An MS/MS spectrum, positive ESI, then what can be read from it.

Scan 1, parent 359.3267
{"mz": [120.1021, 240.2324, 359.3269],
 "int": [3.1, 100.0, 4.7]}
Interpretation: [M]+ of C20H43N2O3; a weak lead is CCCCCCCCCCCC(=O)NCCC[N+](C)(C)CC(O)CO or something close to it. Class: Fatty Acyls. This scan alone may not settle the call. Retention 1.7 min.
Ranked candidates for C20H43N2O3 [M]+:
- CCCCCCCCCCCC(=O)NCCC[N+](C)(C)CC(O)CO (0.69)
- other (0.31)
Fragment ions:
- 240.2324: C15H30NO+
- 359.3269: C20H43N2O3+ (precursor)

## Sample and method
Organism or sample type: Danio rerio
Instrument: Thermo Q Exactive HF-X Orbitrap
Time: 4 weeks
Genotype: wild type
Method: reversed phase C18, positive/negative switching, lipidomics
Material: muscle
This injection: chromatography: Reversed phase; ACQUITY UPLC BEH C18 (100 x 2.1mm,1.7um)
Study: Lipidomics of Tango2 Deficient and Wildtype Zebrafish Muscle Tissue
